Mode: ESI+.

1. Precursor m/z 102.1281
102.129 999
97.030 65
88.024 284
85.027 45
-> Best ion formula, uncertain: C6H16N+. tR 128 s.

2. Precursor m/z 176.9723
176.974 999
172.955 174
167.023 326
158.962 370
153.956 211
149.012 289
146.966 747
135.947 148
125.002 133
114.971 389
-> Mass differences fit H2O to 158.962. No formula scored well. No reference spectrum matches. tR 130 s.

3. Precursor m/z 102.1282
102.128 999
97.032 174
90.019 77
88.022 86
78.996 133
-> Best ion formula, uncertain: C6H16N+. tR 131 s.

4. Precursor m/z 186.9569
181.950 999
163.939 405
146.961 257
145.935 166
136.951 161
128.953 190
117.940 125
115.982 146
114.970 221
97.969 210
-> Likely inorganic or metal-containing ion. tR 132 s.

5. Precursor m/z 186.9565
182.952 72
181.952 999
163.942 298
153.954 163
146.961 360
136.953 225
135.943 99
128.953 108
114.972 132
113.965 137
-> Likely inorganic or metal-containing ion. tR 133 s.

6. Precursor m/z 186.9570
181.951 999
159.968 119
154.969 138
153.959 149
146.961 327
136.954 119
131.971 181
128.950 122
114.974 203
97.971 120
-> Likely inorganic or metal-containing ion. A better scan would help confirm this. tR 135 s.

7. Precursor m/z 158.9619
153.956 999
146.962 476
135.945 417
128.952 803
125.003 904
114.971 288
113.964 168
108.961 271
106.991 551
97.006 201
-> Likely inorganic or metal-containing ion. A better scan would help confirm this. tR 137 s.

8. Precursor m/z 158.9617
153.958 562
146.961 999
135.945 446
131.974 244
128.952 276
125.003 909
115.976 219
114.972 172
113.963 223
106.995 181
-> Likely inorganic or metal-containing ion. tR 138 s.

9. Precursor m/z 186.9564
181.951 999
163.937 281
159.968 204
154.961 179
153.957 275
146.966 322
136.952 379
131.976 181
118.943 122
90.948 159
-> Likely inorganic or metal-containing ion. tR 138 s.

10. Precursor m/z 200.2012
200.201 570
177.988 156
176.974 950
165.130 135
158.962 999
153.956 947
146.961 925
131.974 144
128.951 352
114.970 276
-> Best ion formula, uncertain: C12H26NO+. Another ion of the same compound would help confirm this. Much of the strong signal is not assigned to this ion. tR 138 s.

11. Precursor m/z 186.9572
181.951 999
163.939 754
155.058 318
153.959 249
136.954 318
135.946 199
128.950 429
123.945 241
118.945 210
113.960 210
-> Likely inorganic or metal-containing ion. tR 139 s.

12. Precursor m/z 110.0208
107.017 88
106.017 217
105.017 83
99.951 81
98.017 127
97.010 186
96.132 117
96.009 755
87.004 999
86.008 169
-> Probably not a sample metabolite as such: magnesium adduct ion, MgC2H4N3O+. A better scan would help confirm this. tR 139 s.

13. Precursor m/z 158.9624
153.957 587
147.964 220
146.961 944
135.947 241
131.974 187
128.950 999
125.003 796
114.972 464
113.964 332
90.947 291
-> Likely inorganic or metal-containing ion. tR 139 s.

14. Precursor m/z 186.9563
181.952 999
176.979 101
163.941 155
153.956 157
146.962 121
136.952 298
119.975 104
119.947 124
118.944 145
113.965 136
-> Likely inorganic or metal-containing ion. tR 140 s.

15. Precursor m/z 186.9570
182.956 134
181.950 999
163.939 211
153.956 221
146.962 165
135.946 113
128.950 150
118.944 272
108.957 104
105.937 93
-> Likely inorganic or metal-containing ion. A better scan would help confirm this. tR 140 s.

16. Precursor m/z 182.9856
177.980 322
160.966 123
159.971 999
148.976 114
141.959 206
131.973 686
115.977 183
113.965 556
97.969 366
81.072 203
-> Likely inorganic or metal-containing ion. tR 140 s.

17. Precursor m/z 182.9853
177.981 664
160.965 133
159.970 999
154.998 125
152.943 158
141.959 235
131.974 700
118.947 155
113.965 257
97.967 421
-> Likely inorganic or metal-containing ion. tR 141 s.

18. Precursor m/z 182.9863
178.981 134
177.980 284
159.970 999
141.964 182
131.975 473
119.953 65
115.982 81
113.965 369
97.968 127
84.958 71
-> Likely inorganic or metal-containing ion. tR 142 s.

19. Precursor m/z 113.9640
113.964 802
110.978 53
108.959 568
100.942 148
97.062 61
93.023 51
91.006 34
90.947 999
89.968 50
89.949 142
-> Probably not a sample metabolite as such: iron adduct ion, FeC2H4NO+. tR 148 s.

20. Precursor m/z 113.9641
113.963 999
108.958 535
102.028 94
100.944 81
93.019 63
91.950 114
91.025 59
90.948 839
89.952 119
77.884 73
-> Likely inorganic or metal-containing ion. tR 149 s.

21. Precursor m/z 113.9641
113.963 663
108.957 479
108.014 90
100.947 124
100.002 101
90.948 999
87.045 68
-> Likely inorganic or metal-containing ion. tR 150 s.

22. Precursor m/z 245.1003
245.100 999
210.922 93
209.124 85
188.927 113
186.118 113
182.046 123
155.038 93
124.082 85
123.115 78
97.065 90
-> Mass differences fit HCl to 209.124. No formula scored well. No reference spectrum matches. tR 151 s.

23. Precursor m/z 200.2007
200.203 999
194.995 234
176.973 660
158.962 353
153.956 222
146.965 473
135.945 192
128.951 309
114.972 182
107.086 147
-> No formula scored well. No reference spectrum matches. tR 154 s.

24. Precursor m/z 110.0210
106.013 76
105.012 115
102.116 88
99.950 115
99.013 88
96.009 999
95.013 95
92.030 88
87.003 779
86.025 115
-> No formula scored well. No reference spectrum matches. tR 155 s.

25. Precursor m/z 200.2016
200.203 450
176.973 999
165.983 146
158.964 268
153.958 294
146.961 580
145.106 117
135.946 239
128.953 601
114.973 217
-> Best ion formula, uncertain: C12H26NO+. The call may need more than this one scan. Much of the strong signal is not assigned to this ion. tR 157 s.

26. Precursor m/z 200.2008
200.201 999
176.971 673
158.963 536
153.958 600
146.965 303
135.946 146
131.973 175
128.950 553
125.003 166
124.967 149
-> Best ion formula, uncertain: C12H26NO+. Another ion of the same compound would help confirm this. Much of the strong signal is not assigned to this ion. tR 158 s.

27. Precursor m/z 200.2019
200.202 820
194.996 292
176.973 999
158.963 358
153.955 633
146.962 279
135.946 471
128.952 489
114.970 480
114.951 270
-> Best ion formula, uncertain: C12H26NO+. The call may need more than this one scan. Much of the strong signal is not assigned to this ion. tR 159 s.

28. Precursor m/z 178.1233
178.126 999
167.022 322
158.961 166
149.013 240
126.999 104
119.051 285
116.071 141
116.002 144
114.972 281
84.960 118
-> Mass differences fit C3H9N to 119.051. No formula scored well. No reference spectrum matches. tR 164 s.

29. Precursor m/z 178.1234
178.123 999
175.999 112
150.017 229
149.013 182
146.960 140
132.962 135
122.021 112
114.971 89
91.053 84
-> Best ion formula, uncertain: C11H16NO+. A better scan would help confirm this. tR 164 s.

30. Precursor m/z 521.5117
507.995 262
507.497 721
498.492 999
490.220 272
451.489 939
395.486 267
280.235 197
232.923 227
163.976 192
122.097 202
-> No formula scored well. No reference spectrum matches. tR 166 s.

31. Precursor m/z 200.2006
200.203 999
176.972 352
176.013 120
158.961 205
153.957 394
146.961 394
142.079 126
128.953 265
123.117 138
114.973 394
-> No formula scored well. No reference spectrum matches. tR 171 s.

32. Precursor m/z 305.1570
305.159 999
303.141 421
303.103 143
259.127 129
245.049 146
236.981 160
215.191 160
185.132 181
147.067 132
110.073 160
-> No formula scored well. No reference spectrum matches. tR 178 s.

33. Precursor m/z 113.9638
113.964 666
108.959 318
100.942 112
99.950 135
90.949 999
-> Probably not a sample metabolite as such: iron adduct ion, FeC2H4NO+. tR 180 s.

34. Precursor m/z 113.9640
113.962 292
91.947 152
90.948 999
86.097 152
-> Probably not a sample metabolite as such: iron adduct ion, FeC2H4NO+. A better scan would help confirm this. tR 181 s.

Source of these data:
Instrument: maXis
Run type: blank
Method: RP C18 LC-MS/MS positive, maXis qTOF
Study: AMG 500 antibiotics 09222016
Tags: Fecal, American Gut, antibiotic
Repository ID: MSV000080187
